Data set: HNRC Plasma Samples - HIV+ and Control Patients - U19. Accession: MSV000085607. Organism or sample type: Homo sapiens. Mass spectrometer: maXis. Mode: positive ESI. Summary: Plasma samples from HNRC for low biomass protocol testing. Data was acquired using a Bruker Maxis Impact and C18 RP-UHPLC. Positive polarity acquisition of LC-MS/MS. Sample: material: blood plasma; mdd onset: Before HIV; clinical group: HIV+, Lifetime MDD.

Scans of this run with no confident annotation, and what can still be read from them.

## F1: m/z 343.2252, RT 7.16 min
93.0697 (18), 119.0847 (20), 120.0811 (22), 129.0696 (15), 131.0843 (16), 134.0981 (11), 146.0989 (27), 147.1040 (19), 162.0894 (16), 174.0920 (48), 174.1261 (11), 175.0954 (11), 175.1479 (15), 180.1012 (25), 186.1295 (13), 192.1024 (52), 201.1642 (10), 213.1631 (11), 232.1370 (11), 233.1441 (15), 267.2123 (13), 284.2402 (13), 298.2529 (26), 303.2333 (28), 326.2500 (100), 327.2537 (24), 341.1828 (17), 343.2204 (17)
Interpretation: Fragments with one fitting formula: 129.0696 C10H9+, 120.0811 C8H10N+, 93.0697 C7H9+.

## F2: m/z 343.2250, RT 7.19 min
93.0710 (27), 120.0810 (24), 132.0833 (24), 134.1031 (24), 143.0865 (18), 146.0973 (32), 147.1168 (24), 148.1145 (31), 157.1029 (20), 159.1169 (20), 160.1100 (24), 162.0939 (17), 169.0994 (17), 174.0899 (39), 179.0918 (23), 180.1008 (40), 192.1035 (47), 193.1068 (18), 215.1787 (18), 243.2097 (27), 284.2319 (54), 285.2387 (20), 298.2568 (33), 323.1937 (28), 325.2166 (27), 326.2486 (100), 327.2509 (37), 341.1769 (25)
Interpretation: Fragments with one fitting formula: 159.1169 C12H15+, 147.1168 C11H15+, 143.0865 C11H11+, 120.0810 C8H10N+, 93.0710 C7H9+.

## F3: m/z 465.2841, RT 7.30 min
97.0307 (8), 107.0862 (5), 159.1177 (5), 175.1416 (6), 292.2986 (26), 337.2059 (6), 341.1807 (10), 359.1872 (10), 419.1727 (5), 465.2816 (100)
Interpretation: Fragments with one fitting formula: 159.1177 C12H15+, 107.0862 C8H11+.

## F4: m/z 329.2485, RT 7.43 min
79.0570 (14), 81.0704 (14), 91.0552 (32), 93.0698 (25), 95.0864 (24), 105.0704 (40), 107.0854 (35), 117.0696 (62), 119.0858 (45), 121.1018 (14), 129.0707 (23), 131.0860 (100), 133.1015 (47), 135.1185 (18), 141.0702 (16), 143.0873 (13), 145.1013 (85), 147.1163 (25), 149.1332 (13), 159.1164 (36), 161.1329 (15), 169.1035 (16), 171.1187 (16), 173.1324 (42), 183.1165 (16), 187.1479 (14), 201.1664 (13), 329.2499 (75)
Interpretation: Likely the lipid FA 22:5;O (C22H34O3, [M+H-H2O]+). Estimated probability 0.81.
Peak formulas, by exact mass: 81.0704 C6H9+; 91.0552 C7H7+; 93.0698 C7H9+; 95.0864 C7H11+; 105.0704 C8H9+; 107.0854 C8H11+; 117.0696 C9H9+; 119.0858 C9H11+; 121.1018 C9H13+; 129.0707 C10H9+; 131.0860 C10H11+; 133.1015 C10H13+; 141.0702 C11H9+; 145.1013 C11H13+; 149.1332 C11H17+; 159.1164 C12H15+; 161.1329 C12H17+; 173.1324 C13H17+; 183.1165 C14H15+; 187.1479 C14H19+; 329.2499 C22H33O2+ precursor

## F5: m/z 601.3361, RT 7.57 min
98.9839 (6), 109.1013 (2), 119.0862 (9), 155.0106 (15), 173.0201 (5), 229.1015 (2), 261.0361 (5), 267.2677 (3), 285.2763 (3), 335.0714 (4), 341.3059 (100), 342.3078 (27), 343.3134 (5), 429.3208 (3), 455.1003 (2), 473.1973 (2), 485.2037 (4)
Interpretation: Likely the lipid LPI 18:0 (C27H53O12P, [M+H]+). Estimated probability 0.76.
Peak formulas, by exact mass: 98.9839 H4O4P+; 119.0862 C9H11+; 155.0106 C3H8O5P+; 341.3059 C21H41O3+

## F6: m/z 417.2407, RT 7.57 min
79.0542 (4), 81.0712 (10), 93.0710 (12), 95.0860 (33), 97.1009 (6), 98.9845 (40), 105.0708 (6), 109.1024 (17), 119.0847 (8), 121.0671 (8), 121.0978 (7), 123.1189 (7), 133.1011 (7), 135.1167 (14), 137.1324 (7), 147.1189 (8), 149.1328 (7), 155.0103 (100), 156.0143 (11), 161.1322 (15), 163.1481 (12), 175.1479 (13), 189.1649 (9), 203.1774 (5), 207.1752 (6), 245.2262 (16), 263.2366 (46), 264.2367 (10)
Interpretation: Best ion formula, uncertain: C21H38O6P+. Estimated probability 0.64.
Chance of each structure for C21H37O6P [M+H]+: 43% CPA(18:2(9Z,12Z)/0:0), CCCCCC=CCC=CCCCCCCCC(=O)OCC1COP(=O)(O)O1; 57% none of these
Peak formulas, by exact mass: 79.0542 C6H7+; 93.0710 C7H9+; 95.0860 C7H11+; 97.1009 C7H13+; 98.9845 H4O4P+; 105.0708 C8H9+; 109.1024 C8H13+; 133.1011 C10H13+; 135.1167 C10H15+; 137.1324 C10H17+; 149.1328 C11H17+; 155.0103 C3H8O5P+; 161.1322 C12H17+; 163.1481 C12H19+; 175.1479 C13H19+; 189.1649 C14H21+; 207.1752 C14H23O+; 245.2262 C18H29+; 263.2366 C18H31O+

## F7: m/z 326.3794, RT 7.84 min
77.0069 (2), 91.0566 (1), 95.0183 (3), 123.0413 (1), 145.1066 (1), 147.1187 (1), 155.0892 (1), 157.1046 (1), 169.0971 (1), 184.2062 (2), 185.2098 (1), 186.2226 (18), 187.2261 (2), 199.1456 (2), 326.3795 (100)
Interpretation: [M]+ of C22H48N; probably Didecyl-dimethylammonium, CCCCCCCCCC[N+](C)(C)CCCCCCCCCC or a near isomer. Class: Organonitrogen compounds. Estimated probability 0.82.
Chance of each structure for C22H48N [M]+: 45% Didecyl-dimethylammonium, CCCCCCCCCC[N+](C)(C)CCCCCCCCCC; 55% none of these
Peak formulas, by exact mass: 184.2062 C12H26N+; 186.2226 C12H28N+; 326.3795 C22H48N+ precursor

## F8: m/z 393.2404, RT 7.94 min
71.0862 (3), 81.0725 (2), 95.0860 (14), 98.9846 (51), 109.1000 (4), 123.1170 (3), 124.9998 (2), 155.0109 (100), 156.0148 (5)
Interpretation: Ion formula C19H38O6P+; adduct and structure open. Class: Glycerophospholipids. Estimated probability 0.99.
Peak formulas, by exact mass: 95.0860 C7H11+; 98.9846 H4O4P+; 155.0109 C3H8O5P+

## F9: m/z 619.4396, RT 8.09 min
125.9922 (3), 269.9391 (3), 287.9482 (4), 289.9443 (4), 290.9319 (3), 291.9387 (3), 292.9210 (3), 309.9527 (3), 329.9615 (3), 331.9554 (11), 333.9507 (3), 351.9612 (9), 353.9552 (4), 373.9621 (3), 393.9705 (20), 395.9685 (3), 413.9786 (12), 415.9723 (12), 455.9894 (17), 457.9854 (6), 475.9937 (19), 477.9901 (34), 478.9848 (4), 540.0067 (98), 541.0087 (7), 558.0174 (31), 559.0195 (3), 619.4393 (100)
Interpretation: Best ion formula, uncertain: C31H64NaO10+. This ion alone may not settle the call. Much of the strong signal is not assigned to this ion.

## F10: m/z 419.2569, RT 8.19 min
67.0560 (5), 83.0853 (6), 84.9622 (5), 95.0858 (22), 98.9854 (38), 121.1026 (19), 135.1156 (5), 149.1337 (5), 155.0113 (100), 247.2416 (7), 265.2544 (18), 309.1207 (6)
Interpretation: Ion formula C21H40O6P+; adduct and structure open. Class: Glycerophospholipids. Estimated probability 0.95.
Peak formulas, by exact mass: 83.0853 C6H11+; 95.0858 C7H11+; 98.9854 H4O4P+; 149.1337 C11H17+; 155.0113 C3H8O5P+; 247.2416 C18H31+; 265.2544 C18H33O+

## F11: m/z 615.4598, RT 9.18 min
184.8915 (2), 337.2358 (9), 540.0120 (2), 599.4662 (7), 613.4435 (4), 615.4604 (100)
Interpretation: Best ion formula, uncertain: C36H64NaO6+.

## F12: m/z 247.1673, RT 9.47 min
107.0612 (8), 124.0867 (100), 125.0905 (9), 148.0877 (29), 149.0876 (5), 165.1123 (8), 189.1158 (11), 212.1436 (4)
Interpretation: Best ion formula, uncertain: C12H19N6+. Estimated probability 0.74.
Peak formulas, by exact mass: 107.0612 C6H7N2+; 124.0867 C6H10N3+; 148.0877 C8H10N3+ (loss of C4H9N3)

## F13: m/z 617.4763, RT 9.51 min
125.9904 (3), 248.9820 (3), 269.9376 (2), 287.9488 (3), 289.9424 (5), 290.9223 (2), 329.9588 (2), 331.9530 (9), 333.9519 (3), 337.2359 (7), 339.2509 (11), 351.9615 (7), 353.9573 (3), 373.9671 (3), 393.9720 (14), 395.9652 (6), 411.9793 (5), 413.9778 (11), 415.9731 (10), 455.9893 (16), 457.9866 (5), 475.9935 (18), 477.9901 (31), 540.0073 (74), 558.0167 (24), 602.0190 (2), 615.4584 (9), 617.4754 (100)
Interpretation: Best ion formula, uncertain: C36H66NaO6+. This scan alone may not settle the call. Much of the strong signal is not assigned to this ion.

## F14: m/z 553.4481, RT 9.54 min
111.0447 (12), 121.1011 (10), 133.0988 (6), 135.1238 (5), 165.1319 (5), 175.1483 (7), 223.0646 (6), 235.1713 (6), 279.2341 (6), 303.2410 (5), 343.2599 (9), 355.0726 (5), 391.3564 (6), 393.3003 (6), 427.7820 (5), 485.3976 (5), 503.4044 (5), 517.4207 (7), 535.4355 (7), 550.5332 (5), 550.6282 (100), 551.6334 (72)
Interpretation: Fragments with one fitting formula: 121.1011 C9H13+, 111.0447 C6H7O2+.

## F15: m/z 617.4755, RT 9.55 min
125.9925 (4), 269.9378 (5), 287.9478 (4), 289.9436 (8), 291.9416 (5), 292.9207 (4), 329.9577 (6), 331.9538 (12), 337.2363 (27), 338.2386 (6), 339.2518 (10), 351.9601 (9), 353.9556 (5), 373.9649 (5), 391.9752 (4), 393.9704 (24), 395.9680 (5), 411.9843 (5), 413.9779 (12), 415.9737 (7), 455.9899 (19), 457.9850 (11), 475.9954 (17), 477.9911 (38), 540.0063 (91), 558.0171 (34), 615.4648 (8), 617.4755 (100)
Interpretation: Best ion formula, uncertain: C36H66NaO6+. This scan alone may not settle the call. Much of the strong signal is not assigned to this ion.

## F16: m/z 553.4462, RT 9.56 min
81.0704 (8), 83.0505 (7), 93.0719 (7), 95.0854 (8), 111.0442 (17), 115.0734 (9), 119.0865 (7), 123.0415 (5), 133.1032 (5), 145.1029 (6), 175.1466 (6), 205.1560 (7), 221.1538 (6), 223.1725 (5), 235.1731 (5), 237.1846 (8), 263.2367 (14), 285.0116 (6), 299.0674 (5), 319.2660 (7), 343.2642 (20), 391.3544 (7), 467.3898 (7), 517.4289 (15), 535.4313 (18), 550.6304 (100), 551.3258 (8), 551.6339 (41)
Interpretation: Fragments with one fitting formula: 119.0865 C9H11+, 95.0854 C7H11+, 81.0704 C6H9+.

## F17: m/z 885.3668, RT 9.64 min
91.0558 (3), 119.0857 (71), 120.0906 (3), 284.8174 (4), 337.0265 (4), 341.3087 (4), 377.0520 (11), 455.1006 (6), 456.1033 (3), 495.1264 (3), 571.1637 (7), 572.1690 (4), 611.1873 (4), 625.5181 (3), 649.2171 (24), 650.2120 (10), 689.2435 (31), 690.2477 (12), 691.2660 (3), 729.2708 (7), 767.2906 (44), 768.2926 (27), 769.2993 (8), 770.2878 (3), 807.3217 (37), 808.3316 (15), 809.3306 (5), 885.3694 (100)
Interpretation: [M+H]+ of C53H58O8P2; best candidate, uncertain: CC(C)(c1ccccc1)c1ccc(OP2(=O)OCC3(CO2)COP(=O)(Oc2ccc(C(C)(C)c4ccccc4)cc2C(C)(C)c2ccccc2)OC3)c(C(C)(C)c2ccccc2)c1. Estimated probability 0.54.
Chance of each structure for C53H58O8P2 [M+H]+: 54% CC(C)(c1ccccc1)c1ccc(OP2(=O)OCC3(CO2)COP(=O)(Oc2ccc(C(C)(C)c4ccccc4)cc2C(C)(C)c2ccccc2)OC3)c(C(C)(C)c2ccccc2)c1; 46% none of these
Peak formulas, by exact mass: 119.0857 C9H11+; 768.2926 C51H46O3P2+•; 807.3217 C47H53O8P2+ (loss of C6H6); 808.3316 C47H54O8P2+•; 885.3694 C53H59O8P2+ precursor

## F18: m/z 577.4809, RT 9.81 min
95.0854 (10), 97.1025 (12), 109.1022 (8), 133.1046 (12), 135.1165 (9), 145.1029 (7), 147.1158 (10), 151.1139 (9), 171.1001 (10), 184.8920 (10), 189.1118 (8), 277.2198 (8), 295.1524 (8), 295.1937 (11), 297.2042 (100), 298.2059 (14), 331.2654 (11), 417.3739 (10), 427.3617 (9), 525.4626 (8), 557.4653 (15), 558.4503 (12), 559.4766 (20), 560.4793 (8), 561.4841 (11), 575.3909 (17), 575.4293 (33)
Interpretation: Fragments with one fitting formula: 135.1165 C10H15+, 109.1022 C8H13+, 95.0854 C7H11+.

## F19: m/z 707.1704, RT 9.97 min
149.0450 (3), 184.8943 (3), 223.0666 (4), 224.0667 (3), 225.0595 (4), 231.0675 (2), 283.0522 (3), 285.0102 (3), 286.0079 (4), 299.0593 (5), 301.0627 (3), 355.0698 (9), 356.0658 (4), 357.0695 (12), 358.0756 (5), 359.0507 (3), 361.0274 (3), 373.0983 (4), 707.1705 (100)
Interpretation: Reads as siloxane background ion. This scan alone may not settle the call. Estimated probability 0.93.
